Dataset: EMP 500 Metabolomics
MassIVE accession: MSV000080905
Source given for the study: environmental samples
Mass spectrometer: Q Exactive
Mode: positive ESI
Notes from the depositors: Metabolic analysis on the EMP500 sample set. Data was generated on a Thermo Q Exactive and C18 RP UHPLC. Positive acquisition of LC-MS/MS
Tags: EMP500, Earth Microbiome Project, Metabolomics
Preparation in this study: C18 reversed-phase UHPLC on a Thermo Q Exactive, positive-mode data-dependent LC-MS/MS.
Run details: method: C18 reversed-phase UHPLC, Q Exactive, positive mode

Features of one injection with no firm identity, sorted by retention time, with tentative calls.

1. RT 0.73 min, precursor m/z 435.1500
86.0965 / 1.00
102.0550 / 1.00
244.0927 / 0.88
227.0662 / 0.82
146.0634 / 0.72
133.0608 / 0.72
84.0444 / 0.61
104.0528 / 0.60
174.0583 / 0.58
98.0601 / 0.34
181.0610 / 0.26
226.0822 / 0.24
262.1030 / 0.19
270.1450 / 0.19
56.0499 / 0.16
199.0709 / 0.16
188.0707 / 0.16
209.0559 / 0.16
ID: Ion formula probably C19H23N4O8+. This ion alone may not settle the call. (p = 0.84).
Annotated peaks: 56.0499 C3H6N+; 84.0444 C4H6NO+; 86.0965 C5H12N+; 98.0601 C5H8NO+; 102.0550 C4H8NO2+; 133.0608 C4H9N2O3+; 181.0610 C8H9N2O3+; 188.0707 C11H10NO2+; 199.0709 C8H11N2O4+; 209.0559 C9H9N2O4+; 226.0822 C9H12N3O4+; 227.0662 C9H11N2O5+; 244.0927 C9H14N3O5+; 262.1030 C9H16N3O6+

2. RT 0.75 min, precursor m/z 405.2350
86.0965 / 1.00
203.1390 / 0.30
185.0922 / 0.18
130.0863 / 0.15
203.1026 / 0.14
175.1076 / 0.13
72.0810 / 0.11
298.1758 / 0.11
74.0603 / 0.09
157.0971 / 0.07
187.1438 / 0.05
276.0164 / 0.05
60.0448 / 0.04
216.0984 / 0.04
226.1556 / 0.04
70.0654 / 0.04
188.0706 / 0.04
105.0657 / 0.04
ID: C17H33N4O7+; most likely C17H32N4O7 as [M+H]+. No structure assigned. (p = 0.81).
Candidates for C17H32N4O7 [M+H]+, with the chance of each: CCC(C)C(NC(=O)C(NC(=O)C(N)C(C)O)C(C)O)C(=O)NC(C)C(=O)O (in silico): 0.08; CC(C)CC(N)C(=O)NC(C(=O)NC(C(=O)NC(C)C(=O)O)C(C)O)C(C)O (in silico): 0.03; none of these: 0.89
Annotated peaks: 60.0448 C2H6NO+; 72.0810 C4H10N+; 74.0603 C3H8NO+; 86.0965 C5H12N+; 130.0863 C6H12NO2+; 157.0971 C7H13N2O2+; 175.1076 C7H15N2O3+; 185.0922 C8H13N2O3+; 187.1438 C9H19N2O2+; 203.1026 C8H15N2O4+; 203.1390 C9H19N2O3+; 298.1758 C14H24N3O4+

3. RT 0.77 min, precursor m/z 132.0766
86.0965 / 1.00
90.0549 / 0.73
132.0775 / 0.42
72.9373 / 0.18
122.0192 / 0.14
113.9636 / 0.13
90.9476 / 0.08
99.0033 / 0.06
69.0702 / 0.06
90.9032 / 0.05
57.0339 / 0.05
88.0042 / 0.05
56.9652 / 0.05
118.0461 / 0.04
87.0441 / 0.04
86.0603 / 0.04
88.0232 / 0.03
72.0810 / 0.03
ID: Ion formula C4H10N3O2+; adduct and structure open. Some main peaks are unassigned, so the spectrum may be mixed.

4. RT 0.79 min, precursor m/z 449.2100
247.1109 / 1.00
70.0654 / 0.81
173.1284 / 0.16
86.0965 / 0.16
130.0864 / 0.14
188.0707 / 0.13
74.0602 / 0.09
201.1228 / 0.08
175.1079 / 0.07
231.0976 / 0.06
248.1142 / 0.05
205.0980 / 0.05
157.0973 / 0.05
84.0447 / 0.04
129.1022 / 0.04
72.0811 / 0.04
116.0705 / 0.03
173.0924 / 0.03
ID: Low-mass fragments fit 130.0864 C6H12NO2+, 86.0965 C5H12N+, 74.0602 C3H8NO+, 70.0654 C4H8N+. Often a marker: 86.0965 (leucine or isoleucine immonium), 70.0654 (proline immonium); isomers are possible. Formula candidates: C23H33N2O5S+ (100% of fragment height). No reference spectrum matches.

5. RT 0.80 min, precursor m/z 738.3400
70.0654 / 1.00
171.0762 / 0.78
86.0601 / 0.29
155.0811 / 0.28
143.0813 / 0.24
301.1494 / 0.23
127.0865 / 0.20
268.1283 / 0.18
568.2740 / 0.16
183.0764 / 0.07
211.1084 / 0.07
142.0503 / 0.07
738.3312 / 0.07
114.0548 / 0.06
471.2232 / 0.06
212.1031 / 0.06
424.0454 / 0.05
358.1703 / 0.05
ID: Low-mass fragments fit 171.0762 C7H11N2O3+, 143.0813 C6H11N2O2+, 142.0503 C6H8NO3+, 114.0548 C5H8NO2+, 86.0601 C4H8NO+, 70.0654 C4H8N+. Often a marker: 70.0654 (proline immonium); isomers are possible. No formula scored well. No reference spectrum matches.

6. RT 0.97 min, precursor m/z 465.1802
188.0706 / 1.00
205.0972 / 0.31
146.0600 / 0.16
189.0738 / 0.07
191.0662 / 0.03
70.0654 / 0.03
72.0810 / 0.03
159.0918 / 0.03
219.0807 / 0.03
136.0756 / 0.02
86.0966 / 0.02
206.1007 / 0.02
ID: Ion formula probably C21H29N4O6S+. (p = 0.61).
Candidates for C21H28N4O6S [M+H]+, with the chance of each: CSCCC(NC(=O)C(N)CCC(=O)O)C(=O)NC(Cc1c[nH]c2ccccc12)C(=O)O: 0.15; CSCCC(N)C(=O)NC(CCC(=O)O)C(=O)NC(Cc1c[nH]c2ccccc12)C(=O)O: 0.10; none of these: 0.75
Annotated peaks: 146.0600 C9H8NO+; 188.0706 C11H10NO2+; 205.0972 C11H13N2O2+

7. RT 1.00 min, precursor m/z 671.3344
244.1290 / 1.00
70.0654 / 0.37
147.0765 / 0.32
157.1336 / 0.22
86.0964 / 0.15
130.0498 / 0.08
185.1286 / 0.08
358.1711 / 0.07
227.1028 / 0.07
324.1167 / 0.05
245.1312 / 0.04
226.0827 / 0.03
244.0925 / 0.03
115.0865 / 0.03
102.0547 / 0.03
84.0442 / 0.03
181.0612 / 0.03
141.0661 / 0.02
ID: Low-mass fragments fit 157.1336 C8H17N2O+, 147.0765 C5H11N2O3+, 130.0498 C5H8NO3+, 86.0964 C5H12N+, 70.0654 C4H8N+. Often a marker: 86.0964 (leucine or isoleucine immonium), 70.0654 (proline immonium); isomers are possible. No formula scored well. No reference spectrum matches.

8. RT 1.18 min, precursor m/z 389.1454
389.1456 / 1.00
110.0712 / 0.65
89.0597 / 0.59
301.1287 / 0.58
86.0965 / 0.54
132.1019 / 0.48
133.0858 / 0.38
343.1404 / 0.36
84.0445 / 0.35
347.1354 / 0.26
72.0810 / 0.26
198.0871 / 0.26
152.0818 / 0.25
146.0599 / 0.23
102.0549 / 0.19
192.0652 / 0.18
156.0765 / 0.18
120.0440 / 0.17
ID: C18H21N4O6+; most likely C18H20N4O6 as [M+H]+. No structure assigned. (p = 0.78).
Candidates for C18H20N4O6 [M+H]+, with the chance of each: CC(=O)NC(Cc1cn(C(CC(=O)c2ccccc2N)C(=O)O)cn1)C(=O)O: 0.31; none of these: 0.69
Annotated peaks: 72.0810 C4H10N+; 84.0445 C4H6NO+; 86.0965 C5H12N+; 89.0597 C4H9O2+; 102.0549 C4H8NO2+; 110.0712 C5H8N3+; 120.0440 C7H6NO+; 132.1019 C6H14NO2+; 133.0858 C6H13O3+; 146.0599 C9H8NO+; 152.0818 C7H10N3O+; 156.0765 C6H10N3O2+; 192.0652 C10H10NO3+; 198.0871 C8H12N3O3+; 301.1287 C15H17N4O3+ (C3H4O3 lost); 343.1404 C17H19N4O4+ (CH2O2 lost); 347.1354 C16H19N4O5+ (C2H2O lost); 389.1456 C18H21N4O6+ (precursor)

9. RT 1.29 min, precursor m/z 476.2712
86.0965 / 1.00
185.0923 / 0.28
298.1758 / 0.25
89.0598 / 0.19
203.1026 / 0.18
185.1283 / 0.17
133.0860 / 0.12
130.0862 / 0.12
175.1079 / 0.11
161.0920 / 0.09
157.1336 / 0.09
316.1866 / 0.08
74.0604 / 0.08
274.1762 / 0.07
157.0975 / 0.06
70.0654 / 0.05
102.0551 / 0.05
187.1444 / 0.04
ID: Low-mass fragments fit 161.0920 C6H13N2O3+, 157.1336 C8H17N2O+, 133.0860 C6H13O3+, 89.0598 C4H9O2+, 86.0965 C5H12N+, 74.0604 C3H8NO+. Often a marker: 89.0598 (polyethylene glycol unit), 86.0965 (leucine or isoleucine immonium); isomers are possible. Formula candidates: C20H38N5O8+ (100% of fragment height). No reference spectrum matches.

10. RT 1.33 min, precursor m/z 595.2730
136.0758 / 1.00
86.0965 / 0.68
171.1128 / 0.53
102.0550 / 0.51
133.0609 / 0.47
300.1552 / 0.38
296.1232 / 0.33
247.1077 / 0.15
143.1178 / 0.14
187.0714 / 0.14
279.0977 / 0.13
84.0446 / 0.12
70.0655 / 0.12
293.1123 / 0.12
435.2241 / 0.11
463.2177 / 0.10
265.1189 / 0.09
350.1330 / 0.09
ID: Low-mass fragments fit 136.0758 C8H10NO+, 102.0550 C4H8NO2+, 86.0965 C5H12N+, 84.0446 C4H6NO+, 70.0655 C4H8N+. Often a marker: 136.0758 (tyrosine immonium), 86.0965 (leucine or isoleucine immonium); isomers are possible. No formula scored well. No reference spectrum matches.

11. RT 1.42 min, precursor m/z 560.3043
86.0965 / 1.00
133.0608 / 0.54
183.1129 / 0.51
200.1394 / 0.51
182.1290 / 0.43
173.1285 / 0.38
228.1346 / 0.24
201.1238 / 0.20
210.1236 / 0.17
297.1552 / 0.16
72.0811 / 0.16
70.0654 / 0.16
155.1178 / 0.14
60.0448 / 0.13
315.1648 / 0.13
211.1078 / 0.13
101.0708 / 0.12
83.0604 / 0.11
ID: Low-mass fragments fit 101.0708 C4H9N2O+, 86.0965 C5H12N+, 83.0604 C4H7N2+, 72.0811 C4H10N+, 70.0654 C4H8N+, 60.0448 C2H6NO+. Often a marker: 86.0965 (leucine or isoleucine immonium), 70.0654 (proline immonium); isomers are possible. No formula scored well. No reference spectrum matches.

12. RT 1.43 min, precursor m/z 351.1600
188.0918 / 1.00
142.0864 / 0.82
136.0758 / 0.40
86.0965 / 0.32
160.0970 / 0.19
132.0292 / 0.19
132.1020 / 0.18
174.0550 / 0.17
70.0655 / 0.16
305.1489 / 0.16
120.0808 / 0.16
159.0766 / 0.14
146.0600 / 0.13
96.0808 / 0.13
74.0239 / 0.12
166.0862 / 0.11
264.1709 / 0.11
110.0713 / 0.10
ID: Low-mass fragments fit 160.0970 C7H14NO3+, 159.0766 C6H11N2O3+, 142.0864 C7H12NO2+, 136.0758 C8H10NO+, 120.0808 C8H10N+, 96.0808 C6H10N+, 86.0965 C5H12N+, 74.0239 C2H4NO2+, 70.0655 C4H8N+. Often a marker: 136.0758 (tyrosine immonium), 120.0808 (phenylalanine immonium), 86.0965 (leucine or isoleucine immonium); isomers are possible. No formula scored well. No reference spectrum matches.

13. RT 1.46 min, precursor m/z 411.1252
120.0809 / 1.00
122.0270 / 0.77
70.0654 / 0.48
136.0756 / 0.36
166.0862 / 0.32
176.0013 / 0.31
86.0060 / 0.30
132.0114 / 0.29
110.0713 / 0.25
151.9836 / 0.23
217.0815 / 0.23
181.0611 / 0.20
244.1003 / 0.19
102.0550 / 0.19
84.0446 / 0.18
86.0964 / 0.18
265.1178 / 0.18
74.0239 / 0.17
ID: Low-mass fragments fit 120.0809 C8H10N+, 102.0550 C4H8NO2+, 86.0964 C5H12N+, 84.0446 C4H6NO+, 74.0239 C2H4NO2+, 70.0654 C4H8N+. Often a marker: 120.0809 (phenylalanine immonium), 86.0964 (leucine or isoleucine immonium), 84.0446 (glutamate or glutamine fragment); isomers are possible. Formula candidates: C15H27N2O7S2+ (95% of fragment height). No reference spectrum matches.

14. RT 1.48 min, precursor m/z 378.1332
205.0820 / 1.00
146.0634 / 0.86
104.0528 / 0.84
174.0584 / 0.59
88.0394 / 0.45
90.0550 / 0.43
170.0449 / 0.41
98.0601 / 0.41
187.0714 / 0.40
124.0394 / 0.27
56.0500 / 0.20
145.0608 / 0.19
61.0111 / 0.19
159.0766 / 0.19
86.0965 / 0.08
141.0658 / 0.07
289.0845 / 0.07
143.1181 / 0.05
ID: Low-mass fragments fit 159.0766 C6H11N2O3+, 145.0608 C5H9N2O3+, 141.0658 C6H9N2O2+, 124.0394 C6H6NO2+, 90.0550 C3H8NO2+, 88.0394 C3H6NO2+, 86.0965 C5H12N+, 56.0500 C3H6N+. Formula candidates: C14H24N3O7S+ (100% of fragment height). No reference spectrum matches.

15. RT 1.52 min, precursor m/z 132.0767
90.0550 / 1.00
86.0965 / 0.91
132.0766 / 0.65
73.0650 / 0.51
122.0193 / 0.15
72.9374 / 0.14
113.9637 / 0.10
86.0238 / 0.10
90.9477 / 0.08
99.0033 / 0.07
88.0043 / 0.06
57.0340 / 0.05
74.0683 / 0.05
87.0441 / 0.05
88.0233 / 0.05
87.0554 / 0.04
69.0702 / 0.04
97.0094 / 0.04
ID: [M+H]+ of C4H9N3O2, probably Creatine, CN(CC(=O)O)C(=N)N.

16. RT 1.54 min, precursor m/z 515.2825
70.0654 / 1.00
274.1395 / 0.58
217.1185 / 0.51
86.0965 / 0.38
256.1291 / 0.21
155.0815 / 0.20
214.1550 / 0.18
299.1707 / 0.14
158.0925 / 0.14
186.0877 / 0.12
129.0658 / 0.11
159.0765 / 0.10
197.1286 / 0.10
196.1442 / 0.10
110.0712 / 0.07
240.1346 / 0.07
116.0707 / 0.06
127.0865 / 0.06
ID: Ion formula probably C22H39N6O8+. (p = 0.57).
Annotated peaks: 70.0654 C4H8N+; 86.0965 C5H12N+; 110.0712 C5H8N3+; 116.0707 C5H10NO2+; 127.0865 C6H11N2O+; 129.0658 C5H9N2O2+; 155.0815 C7H11N2O2+; 158.0925 C6H12N3O2+; 159.0765 C6H11N2O3+; 186.0877 C7H12N3O3+; 196.1442 C10H18N3O+; 197.1286 C10H17N2O2+; 214.1550 C10H20N3O2+; 240.1346 C11H18N3O3+; 256.1291 C11H18N3O4+; 274.1395 C11H20N3O5+

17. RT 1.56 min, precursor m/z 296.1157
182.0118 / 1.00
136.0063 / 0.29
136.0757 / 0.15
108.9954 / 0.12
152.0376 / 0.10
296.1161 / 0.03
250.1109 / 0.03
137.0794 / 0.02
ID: C11H22NO6S+; most likely C11H21NO6S as [M+H]+. No structure assigned. (p = 0.88).
Candidates for C11H21NO6S [M+H]+, with the chance of each: CCCCCC(=O)CC(NCCS(=O)(=O)O)C(=O)O (in silico): 0.19; none of these: 0.81
Annotated peaks: 108.9954 C2H5O3S+; 136.0063 C3H6NO3S+; 136.0757 C8H10NO+; 152.0376 C4H10NO3S+; 182.0118 C4H8NO5S+; 296.1161 C11H22NO6S+ (precursor)

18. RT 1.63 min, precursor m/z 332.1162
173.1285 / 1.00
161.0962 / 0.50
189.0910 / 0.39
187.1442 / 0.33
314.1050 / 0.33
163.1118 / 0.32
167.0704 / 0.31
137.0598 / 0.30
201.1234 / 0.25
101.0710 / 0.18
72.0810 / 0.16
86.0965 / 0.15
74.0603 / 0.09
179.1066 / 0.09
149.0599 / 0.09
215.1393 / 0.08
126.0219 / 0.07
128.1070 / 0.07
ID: Ion formula probably C14H22NO6S+. (p = 0.57).
Annotated peaks: 72.0810 C4H10N+; 74.0603 C3H8NO+; 86.0965 C5H12N+; 126.0219 C2H8NO3S+; 128.1070 C7H14NO+; 137.0598 C8H9O2+; 149.0599 C9H9O2+; 161.0962 C11H13O+; 163.1118 C11H15O+; 167.0704 C9H11O3+; 179.1066 C11H15O2+; 189.0910 C12H13O2+; 314.1050 C14H20NO5S+ (H2O lost)

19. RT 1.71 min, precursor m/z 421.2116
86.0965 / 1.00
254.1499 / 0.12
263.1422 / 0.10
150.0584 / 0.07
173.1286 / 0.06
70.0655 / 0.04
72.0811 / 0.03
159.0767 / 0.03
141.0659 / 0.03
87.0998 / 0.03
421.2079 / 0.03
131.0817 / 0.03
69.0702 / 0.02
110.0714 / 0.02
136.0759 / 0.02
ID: Ion formula probably C17H33N4O6S+. (p = 0.55).
Annotated peaks: 70.0655 C4H8N+; 86.0965 C5H12N+; 150.0584 C5H12NO2S+; 173.1286 C8H17N2O2+; 254.1499 C12H20N3O3+; 263.1422 C11H23N2O3S+; 421.2079 C17H33N4O6S+ (precursor)

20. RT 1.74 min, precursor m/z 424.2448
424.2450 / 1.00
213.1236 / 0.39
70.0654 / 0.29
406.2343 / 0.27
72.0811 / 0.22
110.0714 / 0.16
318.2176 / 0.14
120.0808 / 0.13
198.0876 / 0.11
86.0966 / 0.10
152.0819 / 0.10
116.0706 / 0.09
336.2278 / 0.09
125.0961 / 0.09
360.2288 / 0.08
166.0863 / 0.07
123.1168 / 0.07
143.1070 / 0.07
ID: Ion formula probably C21H34N3O6+. (p = 0.70).
Candidates for C21H33N3O6 [M+H]+, with the chance of each: CCC(C)(C)OC(=O)N1CCCC1C(=O)N1CCCC1C(=O)N1CCCC1C(=O)O: 0.12; CCCCCC=CC(=O)NC(CO)C(=O)N1CCCC1C(=O)N1CCCC1C(=O)O (in silico): 0.08; none of these: 0.80
Annotated peaks: 70.0654 C4H8N+; 72.0811 C4H10N+; 86.0966 C5H12N+; 110.0714 C5H8N3+; 116.0706 C5H10NO2+; 120.0808 C8H10N+; 123.1168 C9H15+; 125.0961 C8H13O+; 143.1070 C8H15O2+; 152.0819 C7H10N3O+; 166.0863 C9H12NO2+; 198.0876 C8H12N3O3+; 213.1236 C10H17N2O3+; 318.2176 C18H28N3O2+; 336.2278 C18H30N3O3+ (C3H4O3 lost); 360.2288 C20H30N3O3+ (CH2O2 + H2O lost); 406.2343 C21H32N3O5+ (H2O lost); 424.2450 C21H34N3O6+ (precursor)

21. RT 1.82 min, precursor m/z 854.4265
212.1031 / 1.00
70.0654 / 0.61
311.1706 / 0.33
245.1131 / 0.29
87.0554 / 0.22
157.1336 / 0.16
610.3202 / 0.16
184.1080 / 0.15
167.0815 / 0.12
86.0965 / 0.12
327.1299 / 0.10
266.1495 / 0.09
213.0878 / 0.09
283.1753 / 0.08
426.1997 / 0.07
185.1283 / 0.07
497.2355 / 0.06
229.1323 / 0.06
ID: Low-mass fragments fit 157.1336 C8H17N2O+, 87.0554 C3H7N2O+, 86.0965 C5H12N+, 70.0654 C4H8N+. Often a marker: 70.0654 (proline immonium); isomers are possible. No formula scored well. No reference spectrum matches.

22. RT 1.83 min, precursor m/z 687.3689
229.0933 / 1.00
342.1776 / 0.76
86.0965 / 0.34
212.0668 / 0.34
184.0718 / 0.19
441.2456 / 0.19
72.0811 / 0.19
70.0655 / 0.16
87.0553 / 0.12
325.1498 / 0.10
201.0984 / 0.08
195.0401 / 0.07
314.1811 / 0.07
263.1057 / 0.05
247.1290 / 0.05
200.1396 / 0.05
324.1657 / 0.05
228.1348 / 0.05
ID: Low-mass fragments fit 87.0553 C3H7N2O+, 86.0965 C5H12N+, 72.0811 C4H10N+, 70.0655 C4H8N+. Often a marker: 70.0655 (proline immonium); isomers are possible. No formula scored well. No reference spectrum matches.

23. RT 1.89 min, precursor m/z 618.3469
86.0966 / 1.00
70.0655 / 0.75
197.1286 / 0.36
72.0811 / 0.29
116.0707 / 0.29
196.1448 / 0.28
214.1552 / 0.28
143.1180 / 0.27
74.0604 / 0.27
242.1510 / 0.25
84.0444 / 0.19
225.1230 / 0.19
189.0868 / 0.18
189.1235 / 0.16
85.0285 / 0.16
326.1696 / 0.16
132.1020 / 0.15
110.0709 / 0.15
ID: Low-mass fragments fit 143.1180 C7H15N2O+, 132.1020 C6H14NO2+, 116.0707 C5H10NO2+, 110.0709 C5H8N3+, 86.0966 C5H12N+, 85.0285 C4H5O2+, 84.0444 C4H6NO+, 74.0604 C3H8NO+, 72.0811 C4H10N+, 70.0655 C4H8N+. Often a marker: 86.0966 (leucine or isoleucine immonium), 84.0444 (glutamate or glutamine fragment), 70.0655 (proline immonium); isomers are possible. No formula scored well. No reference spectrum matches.

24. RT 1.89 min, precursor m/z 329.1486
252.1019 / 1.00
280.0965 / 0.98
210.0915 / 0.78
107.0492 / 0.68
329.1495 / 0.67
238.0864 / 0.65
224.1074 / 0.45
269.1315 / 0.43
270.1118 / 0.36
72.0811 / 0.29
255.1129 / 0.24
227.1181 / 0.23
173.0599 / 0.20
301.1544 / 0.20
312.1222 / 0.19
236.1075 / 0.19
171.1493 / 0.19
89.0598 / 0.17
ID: Ion formula probably C18H21N2O4+. (p = 0.83).
Annotated peaks: 72.0811 C4H10N+; 107.0492 C7H7O+; 173.0599 C11H9O2+; 210.0915 C14H12NO+; 224.1074 C15H14NO+; 227.1181 C14H15N2O+; 236.1075 C16H14NO+ (C2H7NO3 lost); 238.0864 C15H12NO2+ (C3H9NO2 lost); 252.1019 C16H14NO2+ (C2H7NO2 lost); 255.1129 C15H15N2O2+ (C3H6O2 lost); 270.1118 C16H16NO3+ (C2H5NO lost); 280.0965 C17H14NO3+ (CH7NO lost); 301.1544 C17H21N2O3+ (CO lost); 312.1222 C18H18NO4+ (NH3 lost); 329.1495 C18H21N2O4+ (precursor)

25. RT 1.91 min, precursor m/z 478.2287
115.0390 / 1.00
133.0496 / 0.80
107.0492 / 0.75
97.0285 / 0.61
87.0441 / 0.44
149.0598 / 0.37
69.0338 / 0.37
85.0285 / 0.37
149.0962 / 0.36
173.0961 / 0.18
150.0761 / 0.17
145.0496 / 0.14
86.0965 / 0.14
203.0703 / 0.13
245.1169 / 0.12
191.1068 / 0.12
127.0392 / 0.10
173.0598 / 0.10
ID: Tentatively CC(CCc1ccc(O)cc1)OC1OC(COC2OCC(O)(CO)C2O)C(O)C(O)C1O or a related isomer (C21H32O11, [M+NH4]+). Likely class: Fatty Acyls. (p = 0.62).
Candidates for C21H32O11 [M+NH4]+, with the chance of each: CC(CCc1ccc(O)cc1)OC1OC(COC2OCC(O)(CO)C2O)C(O)C(O)C1O: 0.62; CC(CCc1ccc(O)cc1)OC1OC(COC2OC(CO)C(O)C2O)C(O)C(O)C1O: 0.06; CC(CCc1ccc(O)cc1)OC1OC(COC2OCC(O)C(O)C2O)C(O)C(O)C1O: 0.03; none of these: 0.29
Annotated peaks: 69.0338 C4H5O+; 85.0285 C4H5O2+; 87.0441 C4H7O2+; 97.0285 C5H5O2+; 107.0492 C7H7O+; 115.0390 C5H7O3+; 127.0392 C6H7O3+; 133.0496 C5H9O4+; 145.0496 C6H9O4+; 149.0598 C9H9O2+; 149.0962 C10H13O+; 150.0761 C5H12NO4+; 173.0598 C11H9O2+; 173.0961 C12H13O+; 191.1068 C12H15O2+; 203.0703 C12H11O3+; 245.1169 C15H17O3+
